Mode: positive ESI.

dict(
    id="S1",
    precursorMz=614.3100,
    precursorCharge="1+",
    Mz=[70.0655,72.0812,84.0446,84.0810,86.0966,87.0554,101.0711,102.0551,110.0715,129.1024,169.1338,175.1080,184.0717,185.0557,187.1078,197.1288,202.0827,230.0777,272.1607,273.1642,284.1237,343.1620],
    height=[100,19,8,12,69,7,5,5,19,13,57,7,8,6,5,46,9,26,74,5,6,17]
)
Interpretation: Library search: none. No confident formula. Low-mass fragments fit 169.1338 C9H17N2O+, 129.1024 C6H13N2O+, 110.0715 C5H8N3+, 102.0551 C4H8NO2+, 101.0711 C4H9N2O+, 87.0554 C3H7N2O+, 86.0966 C5H12N+, 84.0810 C5H10N+, 84.0446 C4H6NO+, 72.0812 C4H10N+, 70.0655 C4H8N+. Retention time: 2.5 min.

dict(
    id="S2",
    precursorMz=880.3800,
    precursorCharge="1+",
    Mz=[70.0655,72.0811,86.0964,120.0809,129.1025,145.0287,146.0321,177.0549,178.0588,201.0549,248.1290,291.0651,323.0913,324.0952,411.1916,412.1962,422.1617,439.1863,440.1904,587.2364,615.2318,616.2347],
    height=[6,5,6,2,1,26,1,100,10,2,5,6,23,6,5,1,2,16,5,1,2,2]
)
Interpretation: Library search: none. No confident formula. Low-mass fragments fit 86.0964 C5H12N+, 70.0655 C4H8N+. Retention time: 4.1 min.

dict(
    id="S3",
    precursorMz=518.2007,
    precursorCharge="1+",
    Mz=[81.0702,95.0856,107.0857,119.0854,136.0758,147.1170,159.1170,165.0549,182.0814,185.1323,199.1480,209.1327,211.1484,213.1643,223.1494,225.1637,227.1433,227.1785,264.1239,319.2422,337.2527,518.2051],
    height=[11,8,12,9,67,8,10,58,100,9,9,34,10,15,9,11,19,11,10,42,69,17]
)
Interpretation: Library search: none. No confident formula. Low-mass fragments fit 159.1170 C12H15+, 147.1170 C11H15+, 136.0758 C8H10NO+, 119.0854 C9H11+, 107.0857 C8H11+, 95.0856 C7H11+, 81.0702 C6H9+. Retention time: 4.7 min.

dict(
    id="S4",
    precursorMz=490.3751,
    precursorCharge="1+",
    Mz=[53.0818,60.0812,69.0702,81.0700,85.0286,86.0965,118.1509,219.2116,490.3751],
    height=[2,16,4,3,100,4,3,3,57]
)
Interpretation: Best ion formula, uncertain: C26H52NO7+. Retention time: 4.8 min.
Assigned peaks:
  60.0812: C3H10N+
  85.0286: C4H5O2+
  86.0965: C5H12N+
  490.3751: precursor

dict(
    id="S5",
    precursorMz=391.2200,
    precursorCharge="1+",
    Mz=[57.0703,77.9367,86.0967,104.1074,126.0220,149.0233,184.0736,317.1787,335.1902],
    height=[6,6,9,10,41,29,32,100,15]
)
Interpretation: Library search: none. No confident formula. Low-mass fragments fit 104.1074 C5H14NO+, 86.0967 C5H12N+, 57.0703 C4H9+. Retention time: 7.0 min.

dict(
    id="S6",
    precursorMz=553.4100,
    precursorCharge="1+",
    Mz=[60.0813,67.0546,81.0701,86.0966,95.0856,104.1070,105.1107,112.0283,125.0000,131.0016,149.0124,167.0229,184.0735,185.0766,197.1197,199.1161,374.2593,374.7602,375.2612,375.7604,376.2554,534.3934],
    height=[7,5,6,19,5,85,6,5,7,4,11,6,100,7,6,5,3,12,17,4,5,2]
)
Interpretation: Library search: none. No confident formula. Low-mass fragments fit 104.1070 C5H14NO+, 86.0966 C5H12N+, 81.0701 C6H9+, 67.0546 C5H7+, 60.0813 C3H10N+. Retention time: 7.6 min.

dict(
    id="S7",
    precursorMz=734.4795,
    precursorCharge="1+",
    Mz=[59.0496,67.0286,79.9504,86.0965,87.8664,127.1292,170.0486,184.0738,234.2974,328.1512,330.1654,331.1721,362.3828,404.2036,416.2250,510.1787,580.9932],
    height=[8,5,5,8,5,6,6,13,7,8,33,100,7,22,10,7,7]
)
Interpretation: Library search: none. No confident formula. Low-mass fragments fit 86.0965 C5H12N+, 67.0286 C3H3N2+, 59.0496 C3H7O+. Retention time: 7.7 min.

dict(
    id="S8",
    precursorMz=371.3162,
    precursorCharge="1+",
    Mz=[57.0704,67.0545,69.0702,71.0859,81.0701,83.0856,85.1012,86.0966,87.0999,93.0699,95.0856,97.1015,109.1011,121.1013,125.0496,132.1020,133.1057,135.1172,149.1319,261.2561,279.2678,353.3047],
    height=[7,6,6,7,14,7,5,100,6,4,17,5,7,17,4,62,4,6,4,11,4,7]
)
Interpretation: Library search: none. No confident formula. Low-mass fragments fit 135.1172 C10H15+, 132.1020 C6H14NO2+, 121.1013 C9H13+, 109.1011 C8H13+, 97.1015 C7H13+, 95.0856 C7H11+, 86.0966 C5H12N+, 83.0856 C6H11+, 81.0701 C6H9+, 71.0859 C5H11+, 69.0702 C5H9+, 67.0545 C5H7+, 57.0704 C4H9+. Retention time: 8.1 min.

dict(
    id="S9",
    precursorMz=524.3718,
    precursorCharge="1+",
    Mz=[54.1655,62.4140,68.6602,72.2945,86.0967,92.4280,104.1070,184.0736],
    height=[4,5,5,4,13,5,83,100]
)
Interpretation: The ion is C26H55NO7P+. Class: Glycerophospholipids. Retention time: 8.9 min.
Assigned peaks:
  86.0967: C5H12N+
  104.1070: C5H14NO+
  184.0736: C5H15NO4P+

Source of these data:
Organism or sample type: Mus musculus
Mass spectrometer: Q Exactive
Method: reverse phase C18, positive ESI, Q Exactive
Material: jejunum
Extract: methanol-water (1:1)
Data set: ABX 3D Mouse Plates 1-16
